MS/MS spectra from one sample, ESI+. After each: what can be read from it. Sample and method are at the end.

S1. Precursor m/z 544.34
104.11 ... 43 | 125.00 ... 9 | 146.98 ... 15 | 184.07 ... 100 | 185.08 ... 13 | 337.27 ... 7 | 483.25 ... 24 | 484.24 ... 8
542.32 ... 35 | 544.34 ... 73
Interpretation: Tentatively the lipid LPC 20:4 (C28H50NO7P, [M+H]+). Estimated probability 0.69. Retention 40.0 min.

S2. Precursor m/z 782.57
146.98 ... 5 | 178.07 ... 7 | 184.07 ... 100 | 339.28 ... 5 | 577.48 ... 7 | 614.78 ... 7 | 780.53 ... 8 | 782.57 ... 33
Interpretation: C44H81NO8P+; most likely C44H80NO8P as [M+H]+. No structure assigned. Estimated probability 0.82. Retention 40.1 min.

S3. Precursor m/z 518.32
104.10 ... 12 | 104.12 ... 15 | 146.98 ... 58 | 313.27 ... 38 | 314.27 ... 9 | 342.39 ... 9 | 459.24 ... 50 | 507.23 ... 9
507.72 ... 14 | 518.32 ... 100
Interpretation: Best ion formula, uncertain: C26H49NO7P+. Retention 40.8 min.

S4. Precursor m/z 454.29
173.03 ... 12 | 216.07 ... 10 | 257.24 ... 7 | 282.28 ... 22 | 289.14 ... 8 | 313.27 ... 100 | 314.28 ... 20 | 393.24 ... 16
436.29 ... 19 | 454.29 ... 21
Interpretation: Tentatively the lipid LPE 16:0 (C21H44NO7P, [M+H]+). Estimated probability 0.52. Retention 41.3 min.

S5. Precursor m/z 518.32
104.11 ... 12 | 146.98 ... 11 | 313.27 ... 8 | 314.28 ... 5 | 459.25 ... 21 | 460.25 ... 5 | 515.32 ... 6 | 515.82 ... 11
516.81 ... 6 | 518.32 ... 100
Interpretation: Tentatively the lipid LPC 16:0 (C24H50NO7P, [M+Na]+). Retention 41.5 min.

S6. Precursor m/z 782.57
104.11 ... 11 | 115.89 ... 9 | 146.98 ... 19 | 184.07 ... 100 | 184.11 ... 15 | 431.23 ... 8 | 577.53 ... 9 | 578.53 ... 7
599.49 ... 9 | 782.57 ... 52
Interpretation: Tentatively the lipid PC 36:4 (C44H80NO8P, [M+H]+). Estimated probability 0.60. Retention 41.7 min.

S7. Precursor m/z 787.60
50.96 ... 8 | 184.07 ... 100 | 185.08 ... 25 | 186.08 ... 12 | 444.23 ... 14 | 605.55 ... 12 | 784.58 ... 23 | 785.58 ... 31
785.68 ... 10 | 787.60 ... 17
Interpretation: Best ion formula, uncertain: C44H85NO8P+. The selected precursor is its M+1 isotope peak. Estimated probability 0.82. Retention 42.4 min.

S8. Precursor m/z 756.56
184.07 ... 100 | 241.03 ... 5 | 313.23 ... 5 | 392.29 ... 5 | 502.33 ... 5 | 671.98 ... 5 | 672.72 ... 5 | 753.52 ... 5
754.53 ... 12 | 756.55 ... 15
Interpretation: C42H79NO8P+; most likely C42H78NO8P as [M+H]+. No structure assigned. Estimated probability 0.77. Retention 43.0 min.

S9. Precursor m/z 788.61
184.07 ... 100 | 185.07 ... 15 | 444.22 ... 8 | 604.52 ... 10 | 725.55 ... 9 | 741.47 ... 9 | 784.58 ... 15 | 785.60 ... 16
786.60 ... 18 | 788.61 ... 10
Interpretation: Best ion formula, uncertain: C44H87NO8P+. Estimated probability 0.51. Retention 43.3 min.

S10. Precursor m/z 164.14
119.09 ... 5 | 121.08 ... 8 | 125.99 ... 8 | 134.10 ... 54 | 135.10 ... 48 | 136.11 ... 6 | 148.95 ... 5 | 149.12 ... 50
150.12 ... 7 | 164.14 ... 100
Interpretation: Composition C11H18N+; not identified further. A better scan would help confirm this. Estimated probability 0.91. Retention 43.6 min.

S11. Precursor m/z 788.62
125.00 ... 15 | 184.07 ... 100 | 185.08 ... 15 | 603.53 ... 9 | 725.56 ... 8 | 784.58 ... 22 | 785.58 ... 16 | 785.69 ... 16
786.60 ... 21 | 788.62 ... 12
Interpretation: Best ion formula, uncertain: C44H87NO8P+. A better scan would help confirm this. Retention 43.9 min.

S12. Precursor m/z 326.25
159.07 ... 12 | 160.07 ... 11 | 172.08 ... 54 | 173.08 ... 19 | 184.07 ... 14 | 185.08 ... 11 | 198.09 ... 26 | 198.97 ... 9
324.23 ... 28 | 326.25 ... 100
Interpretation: Best ion formula, uncertain: C22H32NO+. A better scan would help confirm this. Retention 43.9 min.

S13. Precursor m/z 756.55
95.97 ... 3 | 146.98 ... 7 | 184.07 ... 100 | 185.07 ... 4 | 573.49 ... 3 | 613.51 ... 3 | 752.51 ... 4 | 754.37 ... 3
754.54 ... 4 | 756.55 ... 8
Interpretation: C42H79NO8P+; most likely C42H78NO8P as [M+H]+. No structure assigned. Likely class: Glycerophospholipids. Estimated probability 0.94. Retention 44.3 min.

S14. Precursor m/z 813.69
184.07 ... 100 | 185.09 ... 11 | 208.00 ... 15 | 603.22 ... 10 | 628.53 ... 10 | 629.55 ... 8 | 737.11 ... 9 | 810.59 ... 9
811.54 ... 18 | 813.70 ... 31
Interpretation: Best ion formula, uncertain: C47H94N2O6P+. Estimated probability 0.51. Retention 44.4 min.

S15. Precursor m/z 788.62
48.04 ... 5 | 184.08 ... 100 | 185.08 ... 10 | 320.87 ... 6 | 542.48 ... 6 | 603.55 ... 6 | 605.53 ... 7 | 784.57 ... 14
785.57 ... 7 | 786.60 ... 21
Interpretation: C44H87NO8P+; most likely C44H86NO8P as [M+H]+. No structure assigned. Likely class: Glycerophospholipids. Estimated probability 0.88. Retention 44.4 min.

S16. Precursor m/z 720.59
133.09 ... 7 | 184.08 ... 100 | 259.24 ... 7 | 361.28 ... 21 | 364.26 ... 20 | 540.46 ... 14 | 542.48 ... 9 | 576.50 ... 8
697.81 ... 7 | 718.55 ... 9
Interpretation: Probably PC O-32:0, C40H82NO7P, as [M+H]+. Estimated probability 0.75. Retention 44.5 min.

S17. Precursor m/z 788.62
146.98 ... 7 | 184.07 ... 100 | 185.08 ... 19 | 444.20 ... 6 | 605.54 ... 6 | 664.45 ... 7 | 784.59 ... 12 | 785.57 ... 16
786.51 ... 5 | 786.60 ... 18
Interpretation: C44H87NO8P+; most likely C44H86NO8P as [M+H]+. No structure assigned. Likely class: Glycerophospholipids. Estimated probability 0.90. Retention 45.2 min.

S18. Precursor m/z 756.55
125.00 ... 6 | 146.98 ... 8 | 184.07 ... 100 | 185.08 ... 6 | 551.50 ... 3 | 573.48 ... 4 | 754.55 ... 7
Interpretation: C42H79NO8P+; most likely C42H78NO8P as [M+H]+. No structure assigned. Likely class: Glycerophospholipids. Estimated probability 0.94. Retention 45.4 min.

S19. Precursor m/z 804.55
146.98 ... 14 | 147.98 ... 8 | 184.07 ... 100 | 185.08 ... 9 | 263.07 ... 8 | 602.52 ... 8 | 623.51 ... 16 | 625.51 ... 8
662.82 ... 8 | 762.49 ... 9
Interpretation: C46H79NO8P+; most likely C46H78NO8P as [M+H]+. No structure assigned. Estimated probability 0.80. Retention 45.5 min.

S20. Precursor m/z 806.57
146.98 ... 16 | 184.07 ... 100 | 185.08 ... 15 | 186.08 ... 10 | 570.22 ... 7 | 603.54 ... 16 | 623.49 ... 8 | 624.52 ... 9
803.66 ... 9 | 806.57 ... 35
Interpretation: C46H81NO8P+; most likely C46H80NO8P as [M+H]+. No structure assigned. Estimated probability 0.85. Retention 45.6 min.

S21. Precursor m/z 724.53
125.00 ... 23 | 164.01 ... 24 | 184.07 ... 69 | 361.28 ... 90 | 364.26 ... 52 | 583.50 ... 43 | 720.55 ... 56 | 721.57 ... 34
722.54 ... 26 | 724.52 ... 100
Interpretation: Best ion formula, uncertain: C41H75NO7P+. Estimated probability 0.75. Retention 45.7 min.

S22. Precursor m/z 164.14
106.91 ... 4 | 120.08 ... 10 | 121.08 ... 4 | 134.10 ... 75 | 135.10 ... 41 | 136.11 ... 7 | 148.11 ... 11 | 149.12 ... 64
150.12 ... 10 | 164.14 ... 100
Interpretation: C11H18N+; most likely C11H17N as [M+H]+. No structure assigned. Estimated probability 0.74. Retention 45.7 min.

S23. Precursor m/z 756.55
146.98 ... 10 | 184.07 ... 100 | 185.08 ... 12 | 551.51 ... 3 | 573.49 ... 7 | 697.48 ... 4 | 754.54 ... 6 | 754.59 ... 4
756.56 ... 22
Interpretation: C42H79NO8P+; most likely C42H78NO8P as [M+H]+. No structure assigned. Likely class: Glycerophospholipids. Estimated probability 0.93. Retention 45.9 min.

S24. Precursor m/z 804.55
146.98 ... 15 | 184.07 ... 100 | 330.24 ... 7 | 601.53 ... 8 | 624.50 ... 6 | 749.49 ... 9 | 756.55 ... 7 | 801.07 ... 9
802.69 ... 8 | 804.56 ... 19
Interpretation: C46H79NO8P+; most likely C46H78NO8P as [M+H]+. No structure assigned. Likely class: Glycerophospholipids. Estimated probability 0.85. Retention 46.0 min.

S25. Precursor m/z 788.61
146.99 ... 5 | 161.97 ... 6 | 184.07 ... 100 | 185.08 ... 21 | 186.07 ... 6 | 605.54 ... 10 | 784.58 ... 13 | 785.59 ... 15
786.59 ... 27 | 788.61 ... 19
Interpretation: C44H87NO8P+; most likely C44H86NO8P as [M+H]+. No structure assigned. Likely class: Glycerophospholipids. Estimated probability 0.90. Retention 46.0 min.

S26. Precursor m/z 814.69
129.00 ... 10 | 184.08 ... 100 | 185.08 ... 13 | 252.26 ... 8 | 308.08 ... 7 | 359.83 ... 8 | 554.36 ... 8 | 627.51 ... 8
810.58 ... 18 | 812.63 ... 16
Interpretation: Tentatively the lipid SM 42:2;O2 (C47H93N2O6P, [M+H]+). The selected precursor is its M+1 isotope peak. Estimated probability 0.66. Retention 46.2 min.

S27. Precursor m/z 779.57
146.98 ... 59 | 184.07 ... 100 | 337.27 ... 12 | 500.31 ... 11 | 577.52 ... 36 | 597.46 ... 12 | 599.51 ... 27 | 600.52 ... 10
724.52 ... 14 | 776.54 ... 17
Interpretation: Tentatively the lipid SM 39:6;O3 (C44H79N2O7P, [M+H]+). Estimated probability 0.58. Retention 46.3 min.

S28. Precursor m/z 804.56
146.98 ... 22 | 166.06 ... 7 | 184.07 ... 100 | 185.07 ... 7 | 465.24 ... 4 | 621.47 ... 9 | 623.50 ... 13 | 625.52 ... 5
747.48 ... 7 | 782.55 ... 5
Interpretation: C46H79NO8P+; most likely C46H78NO8P as [M+H]+. No structure assigned. Likely class: Glycerophospholipids. Estimated probability 0.75. Retention 46.5 min.

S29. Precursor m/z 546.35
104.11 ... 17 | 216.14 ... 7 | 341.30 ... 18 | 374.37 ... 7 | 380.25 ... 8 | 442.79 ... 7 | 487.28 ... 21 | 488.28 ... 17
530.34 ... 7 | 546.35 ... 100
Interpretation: Tentatively the lipid PC O-18:0 (C26H54NO7P, [M+Na]+). Estimated probability 0.63. Retention 46.6 min.

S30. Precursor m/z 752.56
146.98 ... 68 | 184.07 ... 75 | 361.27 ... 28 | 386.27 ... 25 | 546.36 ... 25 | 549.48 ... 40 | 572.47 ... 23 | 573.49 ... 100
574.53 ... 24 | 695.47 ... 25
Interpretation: Best ion formula, uncertain: C43H79NO7P+. Retention 46.8 min.

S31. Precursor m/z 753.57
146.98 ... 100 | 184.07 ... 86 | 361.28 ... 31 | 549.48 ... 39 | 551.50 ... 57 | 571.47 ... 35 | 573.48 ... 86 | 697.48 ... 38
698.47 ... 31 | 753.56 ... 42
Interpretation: Best ion formula, uncertain: C43H79NO7P+. Retention 46.9 min.

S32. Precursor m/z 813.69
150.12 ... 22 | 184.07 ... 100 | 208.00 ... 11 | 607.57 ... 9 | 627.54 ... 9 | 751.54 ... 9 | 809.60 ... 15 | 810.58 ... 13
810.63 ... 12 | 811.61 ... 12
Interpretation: Best ion formula, uncertain: C47H94N2O6P+. Estimated probability 0.72. Retention 47.7 min.

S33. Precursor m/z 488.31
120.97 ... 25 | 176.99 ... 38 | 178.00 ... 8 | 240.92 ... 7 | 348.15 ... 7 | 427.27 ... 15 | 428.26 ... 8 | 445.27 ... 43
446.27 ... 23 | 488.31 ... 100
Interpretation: Tentatively the lipid LPE O-18:1 (C23H48NO6P, [M+Na]+). Estimated probability 0.67. Retention 47.9 min.

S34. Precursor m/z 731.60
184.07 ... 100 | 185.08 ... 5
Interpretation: Best ion formula, uncertain: C41H84N2O6P+. A better scan would help confirm this. Estimated probability 0.76. Retention 48.0 min.

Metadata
Source: Homo sapiens
Acquired on: maXis
Study design: Metabolomics of human cystic fibrosis lung tissue samples analysed by mass spectrometry.
Method: maXis instrument
Material: lung tissue
Clinical group: cystic fibrosis
Data set: CysticFibrosis LungTissue
